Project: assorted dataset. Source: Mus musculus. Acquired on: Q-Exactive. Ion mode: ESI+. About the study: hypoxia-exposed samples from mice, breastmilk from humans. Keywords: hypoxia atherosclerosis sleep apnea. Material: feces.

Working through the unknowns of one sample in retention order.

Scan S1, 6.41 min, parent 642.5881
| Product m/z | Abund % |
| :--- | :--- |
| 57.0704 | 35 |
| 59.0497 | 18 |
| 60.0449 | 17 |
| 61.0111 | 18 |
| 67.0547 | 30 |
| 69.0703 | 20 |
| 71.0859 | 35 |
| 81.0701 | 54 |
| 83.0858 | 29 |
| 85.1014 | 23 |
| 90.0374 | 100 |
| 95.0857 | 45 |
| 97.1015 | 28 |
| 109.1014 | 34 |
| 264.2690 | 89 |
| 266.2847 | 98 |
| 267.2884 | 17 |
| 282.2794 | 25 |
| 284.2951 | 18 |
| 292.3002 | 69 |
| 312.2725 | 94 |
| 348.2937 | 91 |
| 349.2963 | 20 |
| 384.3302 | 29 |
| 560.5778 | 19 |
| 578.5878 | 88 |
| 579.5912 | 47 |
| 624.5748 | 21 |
Fragment formulas: 266.2847 C18H36N+, 90.0374 C3H8NS+. C39H80NO3S+; most likely C39H79NO3S as [M+H]+. No structure assigned. Estimated probability 0.81.

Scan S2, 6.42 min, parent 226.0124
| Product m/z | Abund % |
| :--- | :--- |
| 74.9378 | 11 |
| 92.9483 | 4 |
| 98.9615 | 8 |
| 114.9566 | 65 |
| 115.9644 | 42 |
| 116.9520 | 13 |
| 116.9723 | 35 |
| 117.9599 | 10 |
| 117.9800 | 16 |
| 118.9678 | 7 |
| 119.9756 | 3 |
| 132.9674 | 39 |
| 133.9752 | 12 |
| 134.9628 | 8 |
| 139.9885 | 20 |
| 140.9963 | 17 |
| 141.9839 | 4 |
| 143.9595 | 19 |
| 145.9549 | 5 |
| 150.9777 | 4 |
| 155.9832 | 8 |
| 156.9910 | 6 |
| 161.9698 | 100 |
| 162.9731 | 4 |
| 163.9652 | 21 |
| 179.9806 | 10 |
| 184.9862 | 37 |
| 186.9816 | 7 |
Likely inorganic or metal-containing ion. Estimated probability 0.80.

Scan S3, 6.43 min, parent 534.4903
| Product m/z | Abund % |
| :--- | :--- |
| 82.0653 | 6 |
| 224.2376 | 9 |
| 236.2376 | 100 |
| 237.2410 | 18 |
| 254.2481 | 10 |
Peaks explained: 254.2481 C16H32NO+, 236.2376 C16H30N+, 224.2376 C15H30N+, 82.0653 C5H8N+. A weak lead: Cer 34:3;O2, C34H63NO3, [M+H]+. Estimated probability 0.69.

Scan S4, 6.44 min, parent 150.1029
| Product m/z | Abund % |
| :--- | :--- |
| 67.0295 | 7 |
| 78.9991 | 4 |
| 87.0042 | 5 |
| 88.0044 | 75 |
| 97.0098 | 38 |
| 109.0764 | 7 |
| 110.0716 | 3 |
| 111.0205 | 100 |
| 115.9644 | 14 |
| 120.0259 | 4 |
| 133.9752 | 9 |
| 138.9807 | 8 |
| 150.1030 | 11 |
Best ion formula, uncertain: C8H12N3+. This spectrum alone may not be enough to confirm it. Much of the strong signal is not assigned to this ion.

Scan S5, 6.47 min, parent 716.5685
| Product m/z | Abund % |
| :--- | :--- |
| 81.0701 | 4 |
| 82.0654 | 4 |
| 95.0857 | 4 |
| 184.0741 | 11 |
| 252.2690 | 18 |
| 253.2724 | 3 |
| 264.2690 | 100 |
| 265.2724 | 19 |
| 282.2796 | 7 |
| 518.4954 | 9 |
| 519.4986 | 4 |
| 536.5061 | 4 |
Fragments: 536.5061 C34H66NO3+, 518.4954 C34H64NO2+, 282.2796 C18H36NO+, 264.2690 C18H34N+, 252.2690 C17H34N+, 95.0857 C7H11+. Probably HexCer 34:1;O3, C40H77NO9, as [M+H]+. Estimated probability 0.73.

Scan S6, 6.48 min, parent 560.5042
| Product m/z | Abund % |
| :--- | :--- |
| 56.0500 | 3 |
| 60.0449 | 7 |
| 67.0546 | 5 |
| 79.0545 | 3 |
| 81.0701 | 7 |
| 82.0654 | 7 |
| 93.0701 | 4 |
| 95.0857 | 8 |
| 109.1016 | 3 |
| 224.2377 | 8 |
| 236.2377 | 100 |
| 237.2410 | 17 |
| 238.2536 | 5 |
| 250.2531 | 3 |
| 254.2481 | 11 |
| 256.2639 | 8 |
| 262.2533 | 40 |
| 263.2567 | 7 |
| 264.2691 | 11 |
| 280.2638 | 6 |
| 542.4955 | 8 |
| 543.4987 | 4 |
A weak lead: Cer 36:4;O2, C36H65NO3, [M+H]+. Estimated probability 0.53.

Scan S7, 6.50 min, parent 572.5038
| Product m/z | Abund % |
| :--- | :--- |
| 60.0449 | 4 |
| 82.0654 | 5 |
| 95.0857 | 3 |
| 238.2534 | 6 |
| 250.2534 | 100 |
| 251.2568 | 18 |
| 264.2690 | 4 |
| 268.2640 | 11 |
Best ion formula, uncertain: C37H66NO3+. A better scan would help confirm this. Estimated probability 0.77.

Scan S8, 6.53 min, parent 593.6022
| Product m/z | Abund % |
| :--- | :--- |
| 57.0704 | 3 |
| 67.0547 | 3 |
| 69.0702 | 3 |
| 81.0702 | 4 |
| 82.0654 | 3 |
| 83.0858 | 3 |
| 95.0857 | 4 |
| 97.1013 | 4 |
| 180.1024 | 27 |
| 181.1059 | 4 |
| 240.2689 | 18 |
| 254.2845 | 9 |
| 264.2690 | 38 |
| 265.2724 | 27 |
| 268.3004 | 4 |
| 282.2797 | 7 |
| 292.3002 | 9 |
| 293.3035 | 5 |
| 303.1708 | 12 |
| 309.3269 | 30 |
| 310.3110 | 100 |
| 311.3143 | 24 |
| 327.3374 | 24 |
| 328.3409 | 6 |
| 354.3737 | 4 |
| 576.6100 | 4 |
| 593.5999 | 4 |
Best ion formula, uncertain: C38H77N2O2+. A better scan would help confirm this. Estimated probability 0.61.
Candidates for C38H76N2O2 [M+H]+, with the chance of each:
- CCCCCCCCCCCCCCCCCC(=O)NCCNC(=O)CCCCCCCCCCCCCCCCC: 0.40
- other: 0.60

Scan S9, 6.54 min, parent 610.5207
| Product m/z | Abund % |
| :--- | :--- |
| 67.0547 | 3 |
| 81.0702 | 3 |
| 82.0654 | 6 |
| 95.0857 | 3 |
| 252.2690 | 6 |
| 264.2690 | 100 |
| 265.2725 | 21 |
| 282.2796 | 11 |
Main product ions: 282.2796 C18H36NO+, 264.2690 C18H34N+, 252.2690 C17H34N+. Probably Cer 40:7;O2, C40H67NO3, as [M+H]+. Estimated probability 0.79.

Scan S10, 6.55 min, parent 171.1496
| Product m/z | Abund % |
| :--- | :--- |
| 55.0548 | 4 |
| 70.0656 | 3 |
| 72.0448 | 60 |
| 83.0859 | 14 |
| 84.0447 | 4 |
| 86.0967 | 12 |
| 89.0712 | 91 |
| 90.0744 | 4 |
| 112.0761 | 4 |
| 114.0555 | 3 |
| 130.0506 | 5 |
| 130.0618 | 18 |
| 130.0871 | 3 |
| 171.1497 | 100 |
Assigned ions: 89.0712 C3H9N2O+, 72.0448 C3H6NO+. C9H19N2O+; most likely C9H18N2O as [M+H]+. No structure assigned. Estimated probability 0.88.
Candidates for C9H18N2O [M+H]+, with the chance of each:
- 3-Cyclohexyl-1,1-dimethylurea, CN(C)C(=O)NC1CCCCC1: 0.27
- other: 0.73

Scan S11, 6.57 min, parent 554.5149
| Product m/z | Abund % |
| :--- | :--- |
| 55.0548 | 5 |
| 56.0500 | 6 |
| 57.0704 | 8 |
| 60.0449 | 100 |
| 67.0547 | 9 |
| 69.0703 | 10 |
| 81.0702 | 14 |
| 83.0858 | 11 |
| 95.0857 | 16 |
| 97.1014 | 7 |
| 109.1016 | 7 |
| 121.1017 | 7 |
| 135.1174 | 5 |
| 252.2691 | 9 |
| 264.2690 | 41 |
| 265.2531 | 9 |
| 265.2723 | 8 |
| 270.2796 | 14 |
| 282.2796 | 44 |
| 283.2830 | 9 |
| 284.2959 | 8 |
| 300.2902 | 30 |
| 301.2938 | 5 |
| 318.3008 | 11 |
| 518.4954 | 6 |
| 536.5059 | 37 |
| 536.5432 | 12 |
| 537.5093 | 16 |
Precursor loses H2O to 536.5059. Assigned ions: 282.2796 C18H36NO+, 264.2690 C18H34N+, 60.0449 C2H6NO+. A weak lead: Cer 34:1;O3, C34H67NO4, [M+H]+. Estimated probability 0.58.

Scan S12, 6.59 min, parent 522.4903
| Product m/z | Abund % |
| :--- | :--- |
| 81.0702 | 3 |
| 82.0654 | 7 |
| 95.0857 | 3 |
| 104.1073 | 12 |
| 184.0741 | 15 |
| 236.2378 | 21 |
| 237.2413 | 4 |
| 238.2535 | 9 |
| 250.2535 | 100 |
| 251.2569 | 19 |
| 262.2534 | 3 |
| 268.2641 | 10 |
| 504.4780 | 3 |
Fragments: 250.2535 C17H32N+, 236.2378 C16H30N+. A weak lead: Cer 33:2;O2, C33H63NO3, [M+H]+. Estimated probability 0.57.

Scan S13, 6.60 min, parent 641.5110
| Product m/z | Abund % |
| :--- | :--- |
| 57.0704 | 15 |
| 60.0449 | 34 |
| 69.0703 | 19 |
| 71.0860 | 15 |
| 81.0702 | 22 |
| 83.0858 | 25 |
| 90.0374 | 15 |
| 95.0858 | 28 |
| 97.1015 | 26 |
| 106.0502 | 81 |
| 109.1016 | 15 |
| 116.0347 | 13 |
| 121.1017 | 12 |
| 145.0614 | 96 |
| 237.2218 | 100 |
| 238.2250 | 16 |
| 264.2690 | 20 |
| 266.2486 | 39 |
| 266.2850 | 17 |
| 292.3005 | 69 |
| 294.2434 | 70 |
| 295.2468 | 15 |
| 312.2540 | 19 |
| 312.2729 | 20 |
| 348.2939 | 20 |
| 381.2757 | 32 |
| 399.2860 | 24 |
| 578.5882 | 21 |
Peaks explained: 294.2434 C18H32NO2+, 237.2218 C16H29O+, 145.0614 C5H9N2O3+, 106.0502 C3H8NO3+. C36H69N2O7+; most likely C36H68N2O7 as [M+H]+. No structure assigned. Likely class: Carboxylic acids and derivatives. Estimated probability 0.95.
Candidates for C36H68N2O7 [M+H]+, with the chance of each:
- CC(C)CCCCCCCCCCCC(=O)OC(CCCCCCCCCCC(C)C)CC(=O)NCC(=O)NC(CO)C(=O)O: 0.10
- Topostin D (D640), CCCCCCCCCCCCCC(CC(=O)NCC(=O)NC(CO)C(=O)O)OC(=O)CCCCCCCCCCCC(C)C: 0.08
- other: 0.82

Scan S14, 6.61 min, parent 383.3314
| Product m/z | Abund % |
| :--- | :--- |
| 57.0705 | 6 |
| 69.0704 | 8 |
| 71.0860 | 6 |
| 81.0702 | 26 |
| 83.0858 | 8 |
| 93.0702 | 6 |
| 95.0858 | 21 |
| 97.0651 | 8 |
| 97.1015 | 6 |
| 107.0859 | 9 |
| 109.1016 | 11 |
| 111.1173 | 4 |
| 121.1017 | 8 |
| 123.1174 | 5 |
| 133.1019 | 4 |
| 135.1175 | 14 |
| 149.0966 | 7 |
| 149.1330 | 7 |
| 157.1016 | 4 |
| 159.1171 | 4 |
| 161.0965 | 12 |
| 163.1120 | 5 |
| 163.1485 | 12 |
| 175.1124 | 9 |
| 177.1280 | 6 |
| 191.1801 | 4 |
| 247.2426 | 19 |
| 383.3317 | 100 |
Main product ions: 247.2426 C18H31+, 163.1485 C12H19+, 161.0965 C11H13O+, 135.1175 C10H15+, 95.0858 C7H11+, 81.0702 C6H9+. [M+H]+ of C27H42O, probably CC(C)CCCC(C)C1CCC2C3=CC=C4CC(=O)CCC4(C)C3CCC21C. Estimated probability 0.73.
Candidates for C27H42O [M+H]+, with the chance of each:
- CC(C)CCCC(C)C1CCC2C3=CC=C4CC(=O)CCC4(C)C3CCC21C: 0.73
- other: 0.27

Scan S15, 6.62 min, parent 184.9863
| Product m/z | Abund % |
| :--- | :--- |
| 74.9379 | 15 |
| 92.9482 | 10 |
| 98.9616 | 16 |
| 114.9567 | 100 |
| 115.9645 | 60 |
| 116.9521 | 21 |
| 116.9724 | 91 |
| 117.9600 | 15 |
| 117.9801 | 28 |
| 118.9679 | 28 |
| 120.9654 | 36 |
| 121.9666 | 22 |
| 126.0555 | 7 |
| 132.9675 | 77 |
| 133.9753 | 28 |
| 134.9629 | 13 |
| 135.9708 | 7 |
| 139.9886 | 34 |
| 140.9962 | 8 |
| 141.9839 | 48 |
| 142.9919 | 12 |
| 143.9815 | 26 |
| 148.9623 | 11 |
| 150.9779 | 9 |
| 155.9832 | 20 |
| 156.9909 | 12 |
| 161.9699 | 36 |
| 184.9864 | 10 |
Likely inorganic or metal-containing ion. Estimated probability 0.80.

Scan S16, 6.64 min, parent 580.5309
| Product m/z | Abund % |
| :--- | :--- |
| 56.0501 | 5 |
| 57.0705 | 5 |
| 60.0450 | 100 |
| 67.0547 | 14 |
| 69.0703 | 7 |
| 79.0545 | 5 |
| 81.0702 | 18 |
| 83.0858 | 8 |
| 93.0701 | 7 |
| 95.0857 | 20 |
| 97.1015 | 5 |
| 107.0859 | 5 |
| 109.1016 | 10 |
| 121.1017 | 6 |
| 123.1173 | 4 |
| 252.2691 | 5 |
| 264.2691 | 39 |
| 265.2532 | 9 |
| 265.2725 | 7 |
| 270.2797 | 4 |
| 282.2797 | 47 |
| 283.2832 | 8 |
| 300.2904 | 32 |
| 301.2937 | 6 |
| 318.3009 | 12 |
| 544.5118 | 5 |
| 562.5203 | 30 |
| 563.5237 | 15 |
Precursor loses H2O to 562.5203. Fragment formulas: 562.5203 C36H68NO3+, 300.2904 C18H38NO2+, 282.2797 C18H36NO+, 264.2691 C18H34N+, 95.0857 C7H11+, 60.0450 C2H6NO+. A weak lead: Cer 36:2;O3, C36H69NO4, [M+H]+. Estimated probability 0.51.

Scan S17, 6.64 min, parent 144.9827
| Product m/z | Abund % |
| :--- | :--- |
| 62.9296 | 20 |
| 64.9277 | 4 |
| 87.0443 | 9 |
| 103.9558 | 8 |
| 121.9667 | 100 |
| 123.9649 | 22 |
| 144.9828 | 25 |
Likely inorganic or metal-containing ion. Estimated probability 0.80.

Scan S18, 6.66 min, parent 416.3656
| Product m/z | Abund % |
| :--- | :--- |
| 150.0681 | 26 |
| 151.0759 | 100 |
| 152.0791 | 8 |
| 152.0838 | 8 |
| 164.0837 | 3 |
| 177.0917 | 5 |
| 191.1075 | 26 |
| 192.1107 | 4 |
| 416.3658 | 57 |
Ranked ion formulas (unconfirmed): C24H51NO2P+ 0.17.

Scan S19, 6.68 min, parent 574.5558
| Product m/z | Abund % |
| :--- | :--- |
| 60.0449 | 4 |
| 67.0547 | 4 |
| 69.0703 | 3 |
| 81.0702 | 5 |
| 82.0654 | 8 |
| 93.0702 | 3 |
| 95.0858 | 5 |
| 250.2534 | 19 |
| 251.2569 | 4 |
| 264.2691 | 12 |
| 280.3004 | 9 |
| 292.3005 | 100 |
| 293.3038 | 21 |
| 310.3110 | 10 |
Peaks explained: 292.3005 C20H38N+, 264.2691 C18H34N+, 250.2534 C17H32N+. A weak lead: Cer 38:2;O2, C38H73NO3, [M+H-H2O]+. Estimated probability 0.64.
